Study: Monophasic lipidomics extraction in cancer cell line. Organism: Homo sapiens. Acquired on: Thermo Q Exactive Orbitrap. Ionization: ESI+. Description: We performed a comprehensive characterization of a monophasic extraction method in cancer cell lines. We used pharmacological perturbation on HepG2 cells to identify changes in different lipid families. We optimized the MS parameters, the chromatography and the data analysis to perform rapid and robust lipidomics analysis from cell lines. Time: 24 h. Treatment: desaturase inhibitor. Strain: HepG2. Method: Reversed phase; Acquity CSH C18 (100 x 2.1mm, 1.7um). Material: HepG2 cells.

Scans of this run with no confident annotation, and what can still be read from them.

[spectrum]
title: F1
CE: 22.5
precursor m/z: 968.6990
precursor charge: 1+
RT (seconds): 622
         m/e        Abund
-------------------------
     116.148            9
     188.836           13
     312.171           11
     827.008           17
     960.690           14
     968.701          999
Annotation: The ion is C52H99NNaO13+. This ion alone may not settle the call.

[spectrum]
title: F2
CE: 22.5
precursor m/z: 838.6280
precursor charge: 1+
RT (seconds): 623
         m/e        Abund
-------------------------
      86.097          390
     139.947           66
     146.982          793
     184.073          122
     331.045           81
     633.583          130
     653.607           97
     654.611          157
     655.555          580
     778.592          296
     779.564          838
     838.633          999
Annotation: The ion is C46H90NNaO8P+. This ion alone may not settle the call.

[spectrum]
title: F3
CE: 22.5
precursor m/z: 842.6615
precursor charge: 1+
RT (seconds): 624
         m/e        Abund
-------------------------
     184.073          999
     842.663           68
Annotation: Ion C48H93NO8P+, likely [M+H]+ of C48H92NO8P; structure open.

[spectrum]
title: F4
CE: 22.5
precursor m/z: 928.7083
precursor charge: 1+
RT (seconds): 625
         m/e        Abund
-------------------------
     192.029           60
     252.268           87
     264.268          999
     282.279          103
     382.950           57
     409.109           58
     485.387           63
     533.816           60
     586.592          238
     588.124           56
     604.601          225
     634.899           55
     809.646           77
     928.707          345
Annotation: A weak lead: Hex2Cer 40:1;O2, C52H99NO13, [M+H-H2O]+.

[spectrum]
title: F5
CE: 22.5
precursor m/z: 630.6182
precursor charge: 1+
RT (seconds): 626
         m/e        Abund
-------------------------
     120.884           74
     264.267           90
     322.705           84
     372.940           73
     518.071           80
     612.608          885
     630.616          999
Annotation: Best ion formula, uncertain: C42H80NO2+.

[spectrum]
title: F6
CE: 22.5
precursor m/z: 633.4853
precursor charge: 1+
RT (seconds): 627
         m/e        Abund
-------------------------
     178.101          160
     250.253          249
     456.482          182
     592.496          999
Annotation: The ion is C37H70KO5+. This ion alone may not settle the call. Much of the strong signal is not assigned to this ion.

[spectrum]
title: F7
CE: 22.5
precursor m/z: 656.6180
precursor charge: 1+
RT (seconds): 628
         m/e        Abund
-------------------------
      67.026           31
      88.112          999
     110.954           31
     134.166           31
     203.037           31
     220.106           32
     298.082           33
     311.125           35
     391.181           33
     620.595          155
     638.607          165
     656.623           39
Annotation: Best ion formula, uncertain: C40H82NO5+.

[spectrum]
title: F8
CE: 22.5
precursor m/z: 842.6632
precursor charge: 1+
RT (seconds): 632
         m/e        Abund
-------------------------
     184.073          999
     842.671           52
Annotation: Ion C48H93NO8P+, likely [M+H]+ of C48H92NO8P; structure open. This scan alone may not settle the call.

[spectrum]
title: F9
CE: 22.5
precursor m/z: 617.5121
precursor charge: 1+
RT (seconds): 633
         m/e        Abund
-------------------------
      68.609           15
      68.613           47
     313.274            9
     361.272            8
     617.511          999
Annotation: Best ion formula, uncertain: C37H70NaO5+.

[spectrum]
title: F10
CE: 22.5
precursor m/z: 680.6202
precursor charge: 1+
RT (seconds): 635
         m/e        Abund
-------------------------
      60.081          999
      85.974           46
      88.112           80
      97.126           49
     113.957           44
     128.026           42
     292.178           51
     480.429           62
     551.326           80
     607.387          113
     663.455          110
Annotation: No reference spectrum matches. Formula: undetermined. Low-mass fragments fit 88.112 C5H14N+, 60.081 C3H10N+.

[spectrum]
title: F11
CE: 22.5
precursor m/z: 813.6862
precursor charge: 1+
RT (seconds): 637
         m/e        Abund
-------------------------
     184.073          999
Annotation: Lipid SM 42:2;O2 (C47H93N2O6P, [M+H]+); chains and positions are not fixed. This scan alone may not settle the call.

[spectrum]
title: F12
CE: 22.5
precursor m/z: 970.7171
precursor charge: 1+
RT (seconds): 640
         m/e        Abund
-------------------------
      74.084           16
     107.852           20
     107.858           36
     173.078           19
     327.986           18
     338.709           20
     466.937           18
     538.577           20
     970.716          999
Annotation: The ion is C52H101NNaO13+. This ion alone may not settle the call.

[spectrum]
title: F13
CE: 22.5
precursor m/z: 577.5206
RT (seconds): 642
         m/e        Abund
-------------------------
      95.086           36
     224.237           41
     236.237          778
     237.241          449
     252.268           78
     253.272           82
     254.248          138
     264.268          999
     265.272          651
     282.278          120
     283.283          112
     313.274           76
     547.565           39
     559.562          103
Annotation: The ion is C37H69O4+. This scan alone may not settle the call. Much of the strong signal is not assigned to this ion. The spectrum may be mixed.

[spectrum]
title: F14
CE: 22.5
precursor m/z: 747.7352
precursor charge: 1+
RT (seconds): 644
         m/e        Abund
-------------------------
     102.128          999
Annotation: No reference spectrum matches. Formula candidates: C48H95N2O3+ (69% of fragment height). The first would be C48H94N2O3 as [M+H]+. Low-mass fragments fit 102.128 C6H16N+.

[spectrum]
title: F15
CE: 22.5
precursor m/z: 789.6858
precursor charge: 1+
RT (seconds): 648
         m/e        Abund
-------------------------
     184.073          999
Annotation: Ion C45H94N2O6P+, likely [M+H]+ of C45H93N2O6P; structure open. This scan alone may not settle the call.

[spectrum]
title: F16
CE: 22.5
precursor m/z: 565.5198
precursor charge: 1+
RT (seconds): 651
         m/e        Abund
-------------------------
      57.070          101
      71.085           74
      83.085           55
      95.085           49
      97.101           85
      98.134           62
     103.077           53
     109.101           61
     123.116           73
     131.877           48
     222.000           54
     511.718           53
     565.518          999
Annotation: Best ion formula, uncertain: C36H69O4+.

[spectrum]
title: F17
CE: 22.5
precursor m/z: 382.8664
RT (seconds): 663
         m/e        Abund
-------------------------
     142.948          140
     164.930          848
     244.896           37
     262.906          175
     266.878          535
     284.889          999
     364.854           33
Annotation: Likely inorganic or metal-containing ion.

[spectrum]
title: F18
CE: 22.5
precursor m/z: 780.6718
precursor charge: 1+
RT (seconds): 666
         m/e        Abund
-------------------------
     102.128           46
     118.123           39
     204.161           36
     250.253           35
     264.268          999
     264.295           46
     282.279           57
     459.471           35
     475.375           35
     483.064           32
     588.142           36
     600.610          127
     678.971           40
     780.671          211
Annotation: Ion C47H90NO7+, likely [M+H-H2O]+ of C47H91NO8; structure open.

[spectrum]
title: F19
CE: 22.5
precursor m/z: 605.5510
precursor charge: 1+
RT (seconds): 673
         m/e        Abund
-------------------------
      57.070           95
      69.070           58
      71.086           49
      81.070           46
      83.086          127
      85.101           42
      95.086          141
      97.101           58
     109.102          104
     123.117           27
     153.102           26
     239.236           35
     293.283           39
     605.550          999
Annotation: The ion is C39H73O4+. This scan alone may not settle the call.

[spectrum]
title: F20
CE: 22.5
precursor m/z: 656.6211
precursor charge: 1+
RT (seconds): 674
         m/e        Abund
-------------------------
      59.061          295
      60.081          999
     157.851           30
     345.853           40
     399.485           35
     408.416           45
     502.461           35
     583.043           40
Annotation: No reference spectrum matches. Formula: undetermined. Low-mass fragments fit 60.081 C3H10N+, 59.061 C2H7N2+.

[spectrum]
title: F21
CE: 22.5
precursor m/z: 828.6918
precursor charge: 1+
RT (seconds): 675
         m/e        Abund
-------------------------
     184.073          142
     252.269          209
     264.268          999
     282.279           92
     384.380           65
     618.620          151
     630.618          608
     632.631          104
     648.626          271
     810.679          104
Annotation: Best ion formula, uncertain: C48H94NO9+.

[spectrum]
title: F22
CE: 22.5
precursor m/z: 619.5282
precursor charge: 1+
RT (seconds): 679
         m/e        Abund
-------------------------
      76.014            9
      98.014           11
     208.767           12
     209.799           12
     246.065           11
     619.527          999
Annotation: The ion is C37H72NaO5+. This ion alone may not settle the call.

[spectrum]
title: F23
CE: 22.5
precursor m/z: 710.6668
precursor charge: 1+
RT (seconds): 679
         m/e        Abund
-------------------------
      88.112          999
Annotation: Best ion formula, uncertain: C44H88NO5+.

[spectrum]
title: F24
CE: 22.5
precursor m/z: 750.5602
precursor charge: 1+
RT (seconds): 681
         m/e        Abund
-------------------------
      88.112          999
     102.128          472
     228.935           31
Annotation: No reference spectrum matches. Formula: undetermined. Low-mass fragments fit 102.128 C6H16N+, 88.112 C5H14N+.

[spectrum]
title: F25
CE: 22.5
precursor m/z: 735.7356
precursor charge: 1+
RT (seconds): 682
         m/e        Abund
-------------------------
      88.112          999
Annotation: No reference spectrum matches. Formula candidates: C47H95N2O3+ (53% of fragment height). Low-mass fragments fit 88.112 C5H14N+.

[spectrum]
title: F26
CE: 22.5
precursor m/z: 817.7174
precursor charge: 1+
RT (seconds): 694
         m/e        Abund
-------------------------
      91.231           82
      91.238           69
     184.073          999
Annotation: Ion C47H98N2O6P+, likely [M+H]+ of C47H97N2O6P; structure open.

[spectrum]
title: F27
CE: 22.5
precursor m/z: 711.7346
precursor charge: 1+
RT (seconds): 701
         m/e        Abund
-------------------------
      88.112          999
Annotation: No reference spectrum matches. Formula candidates: C45H95N2O3+ (66% of fragment height). Low-mass fragments fit 88.112 C5H14N+.

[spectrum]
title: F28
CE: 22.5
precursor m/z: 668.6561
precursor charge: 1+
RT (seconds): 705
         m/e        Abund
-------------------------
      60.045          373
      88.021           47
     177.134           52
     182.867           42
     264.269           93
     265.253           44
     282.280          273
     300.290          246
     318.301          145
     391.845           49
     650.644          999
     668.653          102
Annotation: A weak lead: Cer 42:0;O3, C42H85NO4, [M+H]+.

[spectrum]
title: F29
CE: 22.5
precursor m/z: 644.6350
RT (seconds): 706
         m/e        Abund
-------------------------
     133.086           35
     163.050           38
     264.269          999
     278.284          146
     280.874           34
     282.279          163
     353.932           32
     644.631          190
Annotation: The ion is C43H82NO2+. Likely class: Sphingolipids. This scan alone may not settle the call.
